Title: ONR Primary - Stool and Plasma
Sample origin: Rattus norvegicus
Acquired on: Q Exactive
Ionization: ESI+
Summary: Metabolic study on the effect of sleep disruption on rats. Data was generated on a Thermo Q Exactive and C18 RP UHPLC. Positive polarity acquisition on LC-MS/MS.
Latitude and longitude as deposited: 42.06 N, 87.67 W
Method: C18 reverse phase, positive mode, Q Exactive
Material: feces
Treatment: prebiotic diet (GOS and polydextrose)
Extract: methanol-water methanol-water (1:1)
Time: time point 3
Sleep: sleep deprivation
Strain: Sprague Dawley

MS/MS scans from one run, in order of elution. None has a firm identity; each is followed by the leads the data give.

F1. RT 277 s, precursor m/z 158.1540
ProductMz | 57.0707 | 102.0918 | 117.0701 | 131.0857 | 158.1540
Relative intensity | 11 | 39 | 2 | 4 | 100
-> Likely formula C9H19NO ([M+H]+, ion C9H20NO+). This scan alone may not settle the call.
Peak formulas, by exact mass: 57.0707 C4H9+ | 102.0918 C5H12NO+ | 158.1540 precursor

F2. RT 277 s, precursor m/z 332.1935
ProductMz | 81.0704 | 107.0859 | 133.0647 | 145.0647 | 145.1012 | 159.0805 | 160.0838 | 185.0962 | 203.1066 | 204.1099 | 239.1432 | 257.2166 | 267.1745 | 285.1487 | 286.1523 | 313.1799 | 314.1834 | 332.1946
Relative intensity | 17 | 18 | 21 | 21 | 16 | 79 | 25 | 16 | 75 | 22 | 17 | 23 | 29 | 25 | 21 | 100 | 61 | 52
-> [M+H]+ of C20H26O4; a weak lead is 15-Hydroxy-7-oxodehydroabietic acid, CC(C)(O)c1ccc2c(c1)C(=O)CC1C(C)(C(=O)O)CCCC21C or something close to it. Likely class: Prenol lipids. The selected precursor is its M+1 isotope peak.

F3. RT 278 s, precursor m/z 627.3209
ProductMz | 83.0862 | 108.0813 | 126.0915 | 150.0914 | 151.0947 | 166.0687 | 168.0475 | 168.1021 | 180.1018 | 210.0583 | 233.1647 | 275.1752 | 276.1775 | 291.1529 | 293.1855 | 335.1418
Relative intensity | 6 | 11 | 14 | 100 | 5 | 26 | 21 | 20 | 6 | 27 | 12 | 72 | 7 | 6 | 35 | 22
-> Ion formula probably C33H47N4O6S+.
Peak formulas, by exact mass: 83.0862 C6H11+ | 108.0813 C7H10N+ | 126.0915 C7H12NO+ | 150.0914 C9H12NO+ | 166.0687 C9H12NS+ | 168.0475 C8H10NOS+ | 168.1021 C9H14NO2+ | 180.1018 C10H14NO2+ | 210.0583 C10H12NO2S+ | 233.1647 C14H21N2O+ | 275.1752 C16H23N2O2+ | 291.1529 C16H23N2OS+ | 293.1855 C16H25N2O3+

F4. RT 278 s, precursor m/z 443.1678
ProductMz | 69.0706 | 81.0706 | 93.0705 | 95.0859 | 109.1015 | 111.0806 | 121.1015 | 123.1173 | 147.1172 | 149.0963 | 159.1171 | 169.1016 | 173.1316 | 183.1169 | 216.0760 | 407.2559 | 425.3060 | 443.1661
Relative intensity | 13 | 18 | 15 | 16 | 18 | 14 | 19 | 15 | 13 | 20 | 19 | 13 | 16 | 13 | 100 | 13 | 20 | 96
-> Ion formula probably C22H28NaO8+.
Peak formulas, by exact mass: 69.0706 C5H9+ | 81.0706 C6H9+ | 93.0705 C7H9+ | 95.0859 C7H11+ | 109.1015 C8H13+ | 111.0806 C7H11O+ | 121.1015 C9H13+ | 123.1173 C9H15+ | 147.1172 C11H15+ | 149.0963 C10H13O+ | 159.1171 C12H15+ | 169.1016 C13H13+ | 183.1169 C14H15+ | 216.0760 C11H13NaO3+• | 443.1661 precursor

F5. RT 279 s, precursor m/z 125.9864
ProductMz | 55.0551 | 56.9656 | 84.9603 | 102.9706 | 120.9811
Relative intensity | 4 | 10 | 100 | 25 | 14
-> Probably not a sample metabolite as such: calcium adduct ion, CaC3H4NO2+.

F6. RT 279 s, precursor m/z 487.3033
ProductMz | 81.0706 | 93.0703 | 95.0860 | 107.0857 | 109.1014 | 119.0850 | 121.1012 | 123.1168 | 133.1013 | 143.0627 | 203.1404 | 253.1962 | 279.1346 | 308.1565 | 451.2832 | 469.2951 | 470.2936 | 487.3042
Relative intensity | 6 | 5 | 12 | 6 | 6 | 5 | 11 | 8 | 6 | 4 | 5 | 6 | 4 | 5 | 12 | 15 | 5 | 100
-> Likely formula C27H44O6 ([M+Na]+, ion C27H44NaO6+). Likely class: Steroids and steroid derivatives.
Peak formulas, by exact mass: 81.0706 C6H9+ | 93.0703 C7H9+ | 95.0860 C7H11+ | 107.0857 C8H11+ | 109.1014 C8H13+ | 119.0850 C9H11+ | 121.1012 C9H13+ | 123.1168 C9H15+ | 133.1013 C10H13+ | 203.1404 C12H20NaO+ | 253.1962 C19H25+ | 487.3042 precursor

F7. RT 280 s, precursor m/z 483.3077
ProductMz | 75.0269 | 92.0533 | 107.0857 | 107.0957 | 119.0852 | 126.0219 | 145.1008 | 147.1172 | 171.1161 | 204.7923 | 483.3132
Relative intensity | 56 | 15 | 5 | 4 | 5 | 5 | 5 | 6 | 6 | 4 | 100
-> Fragments with one fitting formula: 147.1172 C11H15+, 107.0857 C8H11+. No formula scored well. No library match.

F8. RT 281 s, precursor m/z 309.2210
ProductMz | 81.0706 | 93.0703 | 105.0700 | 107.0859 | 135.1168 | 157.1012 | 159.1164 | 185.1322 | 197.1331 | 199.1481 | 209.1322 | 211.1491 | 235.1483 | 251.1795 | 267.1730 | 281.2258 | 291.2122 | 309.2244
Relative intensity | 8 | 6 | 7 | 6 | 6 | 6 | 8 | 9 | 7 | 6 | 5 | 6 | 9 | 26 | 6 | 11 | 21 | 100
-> Mass differences fit H2O to 291.2122, CO to 281.2258. Fragments with one fitting formula: 157.1012 C12H13+, 135.1168 C10H15+, 107.0859 C8H11+, 105.0700 C8H9+, 93.0703 C7H9+. No formula scored well. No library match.

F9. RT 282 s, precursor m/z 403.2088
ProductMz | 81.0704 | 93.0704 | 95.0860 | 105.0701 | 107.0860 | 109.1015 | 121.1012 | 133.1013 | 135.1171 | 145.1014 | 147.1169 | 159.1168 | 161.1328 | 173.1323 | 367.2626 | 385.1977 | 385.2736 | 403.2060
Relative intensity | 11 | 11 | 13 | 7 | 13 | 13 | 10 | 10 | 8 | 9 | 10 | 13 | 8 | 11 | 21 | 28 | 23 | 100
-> Fragments with one fitting formula: 173.1323 C13H17+, 161.1328 C12H17+, 159.1168 C12H15+, 147.1169 C11H15+, 145.1014 C11H13+, 135.1171 C10H15+, 133.1013 C10H13+, 121.1012 C9H13+, 109.1015 C8H13+, 107.0860 C8H11+, 105.0701 C8H9+, 95.0860 C7H11+, 93.0704 C7H9+, 81.0704 C6H9+. No formula scored well. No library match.

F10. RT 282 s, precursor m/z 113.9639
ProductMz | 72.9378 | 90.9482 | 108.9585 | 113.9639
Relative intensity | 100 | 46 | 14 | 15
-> Probably not a sample metabolite as such: iron adduct ion, FeC2H4NO+.

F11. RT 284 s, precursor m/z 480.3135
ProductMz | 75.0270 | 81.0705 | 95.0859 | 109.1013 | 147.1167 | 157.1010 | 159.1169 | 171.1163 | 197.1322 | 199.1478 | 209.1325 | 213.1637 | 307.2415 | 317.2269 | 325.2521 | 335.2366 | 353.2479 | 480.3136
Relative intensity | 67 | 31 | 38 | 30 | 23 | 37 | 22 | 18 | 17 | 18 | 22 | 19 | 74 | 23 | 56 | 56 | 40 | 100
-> Likely formula C27H45NO4S ([M+H]+, ion C27H46NO4S+). Likely class: Steroids and steroid derivatives.
Possible structures for C27H45NO4S [M+H]+ (probability): CSCCNC(=O)C=CC(C)C1CCC2C3C(O)C(O)C4CC(O)CCC4(C)C3CCC12C (in silico): 0.11 | CSCCNC(=O)CC=C(C)C1CCC2C3C(O)CC4CC(O)CCC4(C)C3CC(O)C12C (in silico): 0.04 | not listed: 0.85
Peak formulas, by exact mass: 75.0270 C3H7S+ | 81.0705 C6H9+ | 95.0859 C7H11+ | 109.1013 C8H13+ | 147.1167 C11H15+ | 157.1010 C12H13+ | 159.1169 C12H15+ | 171.1163 C13H15+ | 197.1322 C15H17+ | 199.1478 C15H19+ | 209.1325 C16H17+ | 213.1637 C16H21+ | 317.2269 C24H29+ | 325.2521 C23H33O+ | 335.2366 C24H31O+ | 353.2479 C24H33O2+ | 480.3136 precursor

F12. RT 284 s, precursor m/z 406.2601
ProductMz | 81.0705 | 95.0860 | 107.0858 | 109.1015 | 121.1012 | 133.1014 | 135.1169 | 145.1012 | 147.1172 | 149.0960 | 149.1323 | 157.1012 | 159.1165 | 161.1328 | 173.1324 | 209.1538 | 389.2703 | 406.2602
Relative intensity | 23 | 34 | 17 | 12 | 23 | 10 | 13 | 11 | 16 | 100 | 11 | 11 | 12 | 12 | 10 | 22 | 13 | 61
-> Fragments with one fitting formula: 173.1324 C13H17+, 161.1328 C12H17+, 157.1012 C12H13+, 149.1323 C11H17+, 149.0960 C10H13O+, 147.1172 C11H15+, 145.1012 C11H13+, 135.1169 C10H15+, 133.1014 C10H13+, 121.1012 C9H13+, 109.1015 C8H13+, 107.0858 C8H11+, 95.0860 C7H11+, 81.0705 C6H9+. No formula scored well. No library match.

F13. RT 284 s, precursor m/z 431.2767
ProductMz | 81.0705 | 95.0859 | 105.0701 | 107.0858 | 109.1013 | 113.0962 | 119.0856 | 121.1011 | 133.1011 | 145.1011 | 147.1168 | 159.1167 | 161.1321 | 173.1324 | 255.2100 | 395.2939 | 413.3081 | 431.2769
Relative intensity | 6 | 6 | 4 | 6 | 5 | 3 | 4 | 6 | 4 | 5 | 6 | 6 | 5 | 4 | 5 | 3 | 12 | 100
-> Likely formula C24H40O5 ([M+Na]+, ion C24H40NaO5+). Likely class: Steroids and steroid derivatives.
Possible structures for C24H40O5 [M+Na]+ (probability): cholic acid, CC(CCC(=O)O)C1CCC2C3C(O)CC4CC(O)CCC4(C)C3CC(O)C12C: 0.22 | CC(C(=O)OCCO)C1CCC2C3C(O)CC4CC(O)CCC4(C)C3CCC12C: 0.05 | 3alpha,11beta,12beta-Trihydroxy-5beta-cholan-24-oic Acid, CC(CCC(=O)O)C1CCC2C3CCC4CC(O)CCC4(C)C3C(O)C(O)C12C: 0.04 | 6a,12a-Dihydroxylithocholic acid, CC(CCC(=O)O)C1CCC2C3CC(O)C4CC(O)CCC4(C)C3CC(O)C12C: 0.04 | 1,3,12-Trihydroxycholan-24-oic acid, CC(CCC(=O)O)C1CCC2C3CCC4CC(O)CC(O)C4(C)C3CC(O)C12C: 0.03 | not listed: 0.62
Peak formulas, by exact mass: 81.0705 C6H9+ | 95.0859 C7H11+ | 105.0701 C8H9+ | 107.0858 C8H11+ | 109.1013 C8H13+ | 113.0962 C7H13O+ | 119.0856 C9H11+ | 121.1011 C9H13+ | 133.1011 C10H13+ | 145.1011 C11H13+ | 147.1168 C11H15+ | 159.1167 C12H15+ | 161.1321 C12H17+ | 173.1324 C13H17+ | 431.2769 precursor

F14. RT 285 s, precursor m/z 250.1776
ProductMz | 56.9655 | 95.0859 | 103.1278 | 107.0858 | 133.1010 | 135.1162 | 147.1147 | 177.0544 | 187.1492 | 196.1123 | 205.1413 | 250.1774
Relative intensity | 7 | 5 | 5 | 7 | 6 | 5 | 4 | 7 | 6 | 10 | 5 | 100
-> The ion is C13H25NNaO2+. This ion alone may not settle the call.

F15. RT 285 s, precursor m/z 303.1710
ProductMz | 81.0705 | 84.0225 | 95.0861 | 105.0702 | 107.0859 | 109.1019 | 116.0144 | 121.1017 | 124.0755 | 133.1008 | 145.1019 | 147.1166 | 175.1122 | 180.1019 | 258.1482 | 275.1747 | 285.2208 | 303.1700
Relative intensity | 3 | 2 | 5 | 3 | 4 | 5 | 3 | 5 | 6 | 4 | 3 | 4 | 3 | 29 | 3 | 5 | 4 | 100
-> Likely formula C17H22N2O3 ([M+H]+, ion C17H23N2O3+). This scan alone may not settle the call.
Peak formulas, by exact mass: 81.0705 C6H9+ | 95.0861 C7H11+ | 105.0702 C8H9+ | 107.0859 C8H11+ | 109.1019 C8H13+ | 121.1017 C9H13+ | 124.0755 C7H10NO+ | 133.1008 C10H13+ | 145.1019 C11H13+ | 147.1166 C11H15+ | 175.1122 C12H15O+ | 180.1019 C10H14NO2+ | 303.1700 precursor

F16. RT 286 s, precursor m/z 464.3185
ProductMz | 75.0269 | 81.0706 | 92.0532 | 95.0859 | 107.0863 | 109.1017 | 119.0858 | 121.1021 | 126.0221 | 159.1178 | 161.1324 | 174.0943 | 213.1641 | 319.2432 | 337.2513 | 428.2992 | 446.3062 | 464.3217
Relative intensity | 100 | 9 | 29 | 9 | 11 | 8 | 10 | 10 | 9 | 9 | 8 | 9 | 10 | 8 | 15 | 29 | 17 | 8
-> [M+H-H2O]+ of C27H47NO4S; best candidate, uncertain: CSCCNC(=O)CCC(C)C1CCC2C3C(O)CC4CC(O)CCC4(C)C3CC(O)C12C. Likely class: Steroids and steroid derivatives.
Possible structures for C27H47NO4S [M+H-H2O]+ (probability): CSCCNC(=O)CCC(C)C1CCC2C3C(O)CC4CC(O)CCC4(C)C3CC(O)C12C: 0.56 | CSCCNC(=O)CCC(C)C1CCC2C3C(O)C(O)C4CC(O)CCC4(C)C3CCC12C: 0.09 | not listed: 0.35
Peak formulas, by exact mass: 75.0269 C3H7S+ | 81.0706 C6H9+ | 92.0532 C3H10NS+ | 95.0859 C7H11+ | 107.0863 C8H11+ | 109.1017 C8H13+ | 119.0858 C9H11+ | 121.1021 C9H13+ | 126.0221 C2H8NO3S+ | 159.1178 C12H15+ | 161.1324 C12H17+ | 174.0943 C8H16NOS+ | 213.1641 C16H21+ | 319.2432 C24H31+ | 428.2992 C27H42NOS+ | 464.3217 precursor

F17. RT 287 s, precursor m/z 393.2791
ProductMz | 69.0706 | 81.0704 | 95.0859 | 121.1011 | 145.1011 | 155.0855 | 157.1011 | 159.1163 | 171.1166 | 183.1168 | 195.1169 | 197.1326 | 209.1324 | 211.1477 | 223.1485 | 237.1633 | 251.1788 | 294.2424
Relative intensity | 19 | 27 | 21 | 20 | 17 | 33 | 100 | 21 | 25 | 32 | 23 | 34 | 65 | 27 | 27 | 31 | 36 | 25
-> Fragments with one fitting formula: 171.1166 C13H15+, 157.1011 C12H13+, 155.0855 C12H11+, 145.1011 C11H13+, 121.1011 C9H13+, 95.0859 C7H11+, 81.0704 C6H9+. No formula scored well. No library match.

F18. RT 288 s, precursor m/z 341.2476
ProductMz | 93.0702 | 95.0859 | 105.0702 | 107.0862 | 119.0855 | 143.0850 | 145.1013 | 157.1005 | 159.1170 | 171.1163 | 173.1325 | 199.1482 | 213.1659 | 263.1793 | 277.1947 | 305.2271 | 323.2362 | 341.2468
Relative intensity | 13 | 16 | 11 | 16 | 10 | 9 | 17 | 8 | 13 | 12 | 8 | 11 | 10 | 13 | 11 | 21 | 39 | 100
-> The ion is C23H33O2+. Likely class: Steroids and steroid derivatives.
Possible structures for C23H36O4 [M+H-2H2O]+ (probability): Nor-3k, 7a-COOH, CC(CC(=O)O)C1CCC2C3C(O)CC4CC(=O)CCC4(C)C3CCC12C: 0.27 | CC(CC(=O)O)C1CCC2C3CC(O)C4CC(=O)CCC4(C)C3CCC12C: 0.10 | CC12CCC3C(C(=O)CC4CC(O)CCC43C)C1CCC2CCCC(=O)O: 0.04 | not listed: 0.59
Peak formulas, by exact mass: 93.0702 C7H9+ | 95.0859 C7H11+ | 105.0702 C8H9+ | 107.0862 C8H11+ | 119.0855 C9H11+ | 143.0850 C11H11+ | 145.1013 C11H13+ | 157.1005 C12H13+ | 159.1170 C12H15+ | 171.1163 C13H15+ | 173.1325 C13H17+ | 199.1482 C15H19+ | 263.1793 C20H23+ | 277.1947 C21H25+ | 305.2271 C23H29+ | 341.2468 precursor

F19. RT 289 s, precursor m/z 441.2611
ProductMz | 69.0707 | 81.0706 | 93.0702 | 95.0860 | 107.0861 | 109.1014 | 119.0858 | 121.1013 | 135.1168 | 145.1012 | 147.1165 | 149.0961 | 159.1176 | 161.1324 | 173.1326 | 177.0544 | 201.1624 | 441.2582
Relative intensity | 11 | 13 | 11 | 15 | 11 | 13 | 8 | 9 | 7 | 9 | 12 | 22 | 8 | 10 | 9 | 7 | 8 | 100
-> Fragments with one fitting formula: 173.1326 C13H17+, 161.1324 C12H17+, 149.0961 C10H13O+, 147.1165 C11H15+, 145.1012 C11H13+, 135.1168 C10H15+, 121.1013 C9H13+, 119.0858 C9H11+, 109.1014 C8H13+, 107.0861 C8H11+, 95.0860 C7H11+, 93.0702 C7H9+. No formula scored well. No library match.

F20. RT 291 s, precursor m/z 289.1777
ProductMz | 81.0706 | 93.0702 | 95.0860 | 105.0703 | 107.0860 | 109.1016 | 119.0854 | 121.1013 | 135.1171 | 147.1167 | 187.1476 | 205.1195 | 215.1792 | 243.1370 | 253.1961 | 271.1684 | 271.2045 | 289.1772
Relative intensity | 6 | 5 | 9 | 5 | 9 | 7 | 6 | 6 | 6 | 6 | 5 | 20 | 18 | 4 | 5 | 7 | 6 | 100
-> Ion formula probably C16H26NaO3+.
Peak formulas, by exact mass: 81.0706 C6H9+ | 93.0702 C7H9+ | 95.0860 C7H11+ | 105.0703 C8H9+ | 107.0860 C8H11+ | 109.1016 C8H13+ | 119.0854 C9H11+ | 121.1013 C9H13+ | 135.1171 C10H15+ | 147.1167 C11H15+ | 187.1476 C14H19+ | 205.1195 C11H18NaO2+ | 215.1792 C16H23+ | 289.1772 precursor

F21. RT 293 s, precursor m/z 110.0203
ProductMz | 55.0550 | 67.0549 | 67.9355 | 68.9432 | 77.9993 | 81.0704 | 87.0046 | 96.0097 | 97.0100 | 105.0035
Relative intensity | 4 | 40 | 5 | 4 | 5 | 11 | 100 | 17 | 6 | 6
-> Probably not a sample metabolite as such: magnesium adduct ion, MgC2H4N3O+. This scan alone may not settle the call.

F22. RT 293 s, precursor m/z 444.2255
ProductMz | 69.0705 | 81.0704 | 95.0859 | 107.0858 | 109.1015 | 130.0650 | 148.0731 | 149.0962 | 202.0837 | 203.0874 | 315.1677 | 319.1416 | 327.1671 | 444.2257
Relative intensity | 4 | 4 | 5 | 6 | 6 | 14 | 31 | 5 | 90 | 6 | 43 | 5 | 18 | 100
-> Ion formula probably C25H31N3NaO3+. This scan alone may not settle the call.
Peak formulas, by exact mass: 69.0705 C5H9+ | 81.0704 C6H9+ | 95.0859 C7H11+ | 107.0858 C8H11+ | 109.1015 C8H13+ | 130.0650 C9H8N+ | 148.0731 C7H11NNaO+ | 149.0962 C10H13O+ | 202.0837 C10H13NNaO2+ | 315.1677 C16H24N2NaO3+ | 319.1416 C18H20N2NaO2+ | 444.2257 precursor

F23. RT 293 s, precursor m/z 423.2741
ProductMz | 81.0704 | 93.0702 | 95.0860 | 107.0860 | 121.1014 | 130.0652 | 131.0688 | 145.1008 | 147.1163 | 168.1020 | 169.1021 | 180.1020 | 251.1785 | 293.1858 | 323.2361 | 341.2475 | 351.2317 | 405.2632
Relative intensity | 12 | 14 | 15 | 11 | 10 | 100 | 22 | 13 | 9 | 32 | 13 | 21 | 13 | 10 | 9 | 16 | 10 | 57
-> The ion is C24H39O6+. This scan alone may not settle the call. Some main peaks are unassigned, so the spectrum may be mixed.

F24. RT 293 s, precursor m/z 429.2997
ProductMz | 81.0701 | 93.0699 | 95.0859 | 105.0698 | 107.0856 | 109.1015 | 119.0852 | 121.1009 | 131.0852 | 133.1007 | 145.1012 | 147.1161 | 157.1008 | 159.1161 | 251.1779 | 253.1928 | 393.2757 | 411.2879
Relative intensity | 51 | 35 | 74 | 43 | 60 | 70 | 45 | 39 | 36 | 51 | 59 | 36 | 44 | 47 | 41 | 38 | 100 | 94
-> The ion is C27H41O4+. Likely class: Steroids and steroid derivatives.
Peak formulas, by exact mass: 81.0701 C6H9+ | 93.0699 C7H9+ | 95.0859 C7H11+ | 105.0698 C8H9+ | 107.0856 C8H11+ | 109.1015 C8H13+ | 119.0852 C9H11+ | 121.1009 C9H13+ | 131.0852 C10H11+ | 133.1007 C10H13+ | 145.1012 C11H13+ | 147.1161 C11H15+ | 157.1008 C12H13+ | 159.1161 C12H15+

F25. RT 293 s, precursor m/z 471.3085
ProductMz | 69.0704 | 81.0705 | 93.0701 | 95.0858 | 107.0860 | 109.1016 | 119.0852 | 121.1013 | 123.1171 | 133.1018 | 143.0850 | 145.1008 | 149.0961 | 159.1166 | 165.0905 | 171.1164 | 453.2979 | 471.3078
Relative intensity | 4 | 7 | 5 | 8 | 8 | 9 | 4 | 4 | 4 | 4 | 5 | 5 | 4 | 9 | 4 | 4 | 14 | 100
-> Ion formula probably C27H44NaO5+.
Peak formulas, by exact mass: 69.0704 C5H9+ | 81.0705 C6H9+ | 93.0701 C7H9+ | 95.0858 C7H11+ | 107.0860 C8H11+ | 109.1016 C8H13+ | 119.0852 C9H11+ | 121.1013 C9H13+ | 123.1171 C9H15+ | 133.1018 C10H13+ | 143.0850 C11H11+ | 145.1008 C11H13+ | 149.0961 C10H13O+ | 159.1166 C12H15+ | 165.0905 C10H13O2+ | 171.1164 C13H15+ | 453.2979 C27H42NaO4+ | 471.3078 precursor
